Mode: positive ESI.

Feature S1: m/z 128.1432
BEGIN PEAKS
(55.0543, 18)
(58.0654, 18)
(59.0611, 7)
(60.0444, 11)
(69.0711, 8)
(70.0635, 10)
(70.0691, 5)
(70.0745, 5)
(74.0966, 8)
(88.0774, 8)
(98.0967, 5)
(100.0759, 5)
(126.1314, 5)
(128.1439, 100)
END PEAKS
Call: The ion is C8H18N+. A better scan would help confirm this. It comes off at 958 s.

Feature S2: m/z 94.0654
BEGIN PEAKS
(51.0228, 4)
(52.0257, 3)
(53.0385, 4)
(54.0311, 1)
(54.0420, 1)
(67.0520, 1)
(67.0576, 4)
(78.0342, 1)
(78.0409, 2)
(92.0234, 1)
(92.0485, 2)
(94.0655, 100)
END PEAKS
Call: The ion is C6H8N+. It comes off at 948 s.

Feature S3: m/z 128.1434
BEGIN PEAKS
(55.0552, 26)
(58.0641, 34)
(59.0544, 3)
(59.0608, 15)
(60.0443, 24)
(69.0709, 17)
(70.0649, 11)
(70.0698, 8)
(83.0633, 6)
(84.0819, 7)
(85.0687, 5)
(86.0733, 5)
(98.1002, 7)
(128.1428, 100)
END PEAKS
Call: The ion is C8H18N+. A better scan would help confirm this. It comes off at 953 s.

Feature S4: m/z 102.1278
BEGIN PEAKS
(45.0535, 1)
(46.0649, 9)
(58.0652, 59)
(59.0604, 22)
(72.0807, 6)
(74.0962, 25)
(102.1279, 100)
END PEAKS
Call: Likely Triethylamine, CCN(CC)CC (C6H15N, [M+H]+). Class: Organonitrogen compounds. It comes off at 950 s.
Possible structures for C6H15N [M+H]+ (probability): Triethylamine, CCN(CC)CC 82% | other 18%
Annotated peaks: 102.1279 = C6H16N+ (precursor) | 74.0962 = C4H12N+ (C2H4 lost) | 72.0807 = C4H10N+ (C2H6 lost) | 58.0652 = C3H8N+ (C3H8 lost) | 46.0649 = C2H8N+ (C4H8 lost)

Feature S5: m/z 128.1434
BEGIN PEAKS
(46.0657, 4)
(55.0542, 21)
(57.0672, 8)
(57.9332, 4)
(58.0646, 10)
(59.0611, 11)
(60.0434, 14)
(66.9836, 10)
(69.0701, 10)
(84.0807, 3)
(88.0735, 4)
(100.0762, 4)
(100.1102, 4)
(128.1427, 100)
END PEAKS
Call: Likely formula C8H17N ([M+H]+, ion C8H18N+). It comes off at 944 s.

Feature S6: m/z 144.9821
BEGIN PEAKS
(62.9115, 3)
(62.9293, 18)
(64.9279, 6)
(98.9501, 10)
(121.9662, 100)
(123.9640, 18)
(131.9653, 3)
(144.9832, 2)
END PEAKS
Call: Reads as inorganic or metal-containing ion. It comes off at 943 s.

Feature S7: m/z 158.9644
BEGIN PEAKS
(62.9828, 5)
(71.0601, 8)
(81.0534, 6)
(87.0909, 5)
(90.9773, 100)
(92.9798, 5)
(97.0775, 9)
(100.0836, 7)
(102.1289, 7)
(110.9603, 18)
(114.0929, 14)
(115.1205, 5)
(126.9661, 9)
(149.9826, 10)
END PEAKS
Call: Reads as inorganic or metal-containing ion. A better scan would help confirm this. It comes off at 953 s.

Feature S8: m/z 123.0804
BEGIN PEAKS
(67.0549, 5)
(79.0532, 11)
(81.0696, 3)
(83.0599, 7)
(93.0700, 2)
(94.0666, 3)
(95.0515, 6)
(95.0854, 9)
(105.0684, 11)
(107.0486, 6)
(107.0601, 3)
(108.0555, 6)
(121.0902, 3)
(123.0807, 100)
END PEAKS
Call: The ion is C8H11O+. A better scan would help confirm this. It comes off at 955 s.

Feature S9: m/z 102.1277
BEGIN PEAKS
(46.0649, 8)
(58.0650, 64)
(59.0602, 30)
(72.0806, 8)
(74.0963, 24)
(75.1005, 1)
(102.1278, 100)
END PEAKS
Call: Likely Triethylamine, CCN(CC)CC (C6H15N, [M+H]+). Class: Organonitrogen compounds. It comes off at 952 s.
Possible structures for C6H15N [M+H]+ (probability): Triethylamine, CCN(CC)CC 82% | other 18%
Annotated peaks: 102.1278 = C6H16N+ (precursor) | 74.0963 = C4H12N+ (C2H4 lost) | 72.0806 = C4H10N+ (C2H6 lost) | 58.0650 = C3H8N+ (C3H8 lost) | 46.0649 = C2H8N+ (C4H8 lost)

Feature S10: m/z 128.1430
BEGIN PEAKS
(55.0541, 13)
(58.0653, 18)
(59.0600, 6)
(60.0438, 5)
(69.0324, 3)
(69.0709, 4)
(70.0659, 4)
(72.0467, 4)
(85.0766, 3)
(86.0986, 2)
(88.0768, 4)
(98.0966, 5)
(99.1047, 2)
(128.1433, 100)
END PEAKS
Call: Likely formula C8H17N ([M+H]+, ion C8H18N+). A better scan would help confirm this. It comes off at 959 s.
Annotated peaks: 128.1433 = C8H18N+ (precursor) | 98.0966 = C6H12N+ (C2H6 lost) | 70.0659 = C4H8N+ (C4H10 lost) | 69.0709 = C5H9+ (C3H9N lost) | 58.0653 = C3H8N+ (C5H10 lost) | 55.0541 = C4H7+ (C4H11N lost)

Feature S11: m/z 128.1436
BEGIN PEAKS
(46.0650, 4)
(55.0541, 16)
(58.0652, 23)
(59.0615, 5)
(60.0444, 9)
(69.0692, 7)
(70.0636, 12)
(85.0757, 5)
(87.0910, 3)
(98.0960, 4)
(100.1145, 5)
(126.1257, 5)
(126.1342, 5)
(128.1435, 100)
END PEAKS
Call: The ion is C8H18N+. A better scan would help confirm this. It comes off at 957 s.

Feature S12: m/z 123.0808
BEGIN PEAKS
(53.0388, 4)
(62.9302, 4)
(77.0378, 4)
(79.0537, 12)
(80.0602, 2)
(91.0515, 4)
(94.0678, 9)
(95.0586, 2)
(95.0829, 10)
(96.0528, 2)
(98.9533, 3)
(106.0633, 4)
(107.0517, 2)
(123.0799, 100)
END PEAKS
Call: The ion is C8H11O+. A better scan would help confirm this. It comes off at 943 s.

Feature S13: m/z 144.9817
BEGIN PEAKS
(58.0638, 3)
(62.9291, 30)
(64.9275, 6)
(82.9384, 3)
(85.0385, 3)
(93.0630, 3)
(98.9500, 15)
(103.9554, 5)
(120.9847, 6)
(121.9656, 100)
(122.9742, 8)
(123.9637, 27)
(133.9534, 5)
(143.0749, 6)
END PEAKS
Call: Reads as inorganic or metal-containing ion. It comes off at 956 s.

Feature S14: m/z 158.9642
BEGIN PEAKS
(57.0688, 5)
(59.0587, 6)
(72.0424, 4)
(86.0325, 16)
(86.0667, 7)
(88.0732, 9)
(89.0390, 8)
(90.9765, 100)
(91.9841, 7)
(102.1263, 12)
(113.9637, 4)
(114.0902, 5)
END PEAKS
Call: Reads as inorganic or metal-containing ion. A better scan would help confirm this. It comes off at 958 s.

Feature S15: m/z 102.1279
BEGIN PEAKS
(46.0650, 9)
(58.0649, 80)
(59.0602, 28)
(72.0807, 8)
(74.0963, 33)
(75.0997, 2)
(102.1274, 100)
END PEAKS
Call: Likely Triethylamine, CCN(CC)CC (C6H15N, [M+H]+). Class: Organonitrogen compounds. It comes off at 961 s.
Possible structures for C6H15N [M+H]+ (probability): Triethylamine, CCN(CC)CC 82% | other 18%
Annotated peaks: 102.1274 = C6H16N+ (precursor) | 74.0963 = C4H12N+ (C2H4 lost) | 72.0807 = C4H10N+ (C2H6 lost) | 58.0649 = C3H8N+ (C3H8 lost) | 46.0650 = C2H8N+ (C4H8 lost)

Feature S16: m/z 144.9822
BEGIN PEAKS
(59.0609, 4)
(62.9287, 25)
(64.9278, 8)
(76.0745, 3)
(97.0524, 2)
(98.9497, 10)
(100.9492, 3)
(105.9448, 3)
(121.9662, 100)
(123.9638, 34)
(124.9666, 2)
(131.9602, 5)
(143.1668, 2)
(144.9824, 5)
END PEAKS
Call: Reads as inorganic or metal-containing ion. It comes off at 954 s.

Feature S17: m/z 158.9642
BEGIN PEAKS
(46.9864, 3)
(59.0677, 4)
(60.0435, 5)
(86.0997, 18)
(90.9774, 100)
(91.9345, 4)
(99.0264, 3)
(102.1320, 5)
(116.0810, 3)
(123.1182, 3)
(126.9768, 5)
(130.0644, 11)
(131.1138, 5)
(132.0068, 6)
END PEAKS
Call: Reads as inorganic or metal-containing ion. A better scan would help confirm this. It comes off at 958 s.

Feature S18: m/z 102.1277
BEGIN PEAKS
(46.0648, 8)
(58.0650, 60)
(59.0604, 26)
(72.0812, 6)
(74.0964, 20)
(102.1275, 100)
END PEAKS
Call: Likely Triethylamine, CCN(CC)CC (C6H15N, [M+H]+). Class: Organonitrogen compounds. It comes off at 951 s.
Possible structures for C6H15N [M+H]+ (probability): Triethylamine, CCN(CC)CC 82% | other 18%
Annotated peaks: 102.1275 = C6H16N+ (precursor) | 74.0964 = C4H12N+ (C2H4 lost) | 72.0812 = C4H10N+ (C2H6 lost) | 58.0650 = C3H8N+ (C3H8 lost) | 46.0648 = C2H8N+ (C4H8 lost)

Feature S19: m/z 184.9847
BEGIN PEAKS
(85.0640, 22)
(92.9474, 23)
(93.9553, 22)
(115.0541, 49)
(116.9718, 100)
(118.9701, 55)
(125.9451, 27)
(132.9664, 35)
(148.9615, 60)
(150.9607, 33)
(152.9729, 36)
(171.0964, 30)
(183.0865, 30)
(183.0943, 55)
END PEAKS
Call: Reads as inorganic or metal-containing ion. It comes off at 945 s.

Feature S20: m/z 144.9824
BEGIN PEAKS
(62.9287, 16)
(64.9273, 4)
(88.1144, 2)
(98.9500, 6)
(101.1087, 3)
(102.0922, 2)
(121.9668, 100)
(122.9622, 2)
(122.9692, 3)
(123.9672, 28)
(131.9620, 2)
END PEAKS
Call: Reads as inorganic or metal-containing ion. It comes off at 960 s.

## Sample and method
Organism or sample type: Dictyotales
MS platform: UHPLC-ESI-MS qTof
Preparation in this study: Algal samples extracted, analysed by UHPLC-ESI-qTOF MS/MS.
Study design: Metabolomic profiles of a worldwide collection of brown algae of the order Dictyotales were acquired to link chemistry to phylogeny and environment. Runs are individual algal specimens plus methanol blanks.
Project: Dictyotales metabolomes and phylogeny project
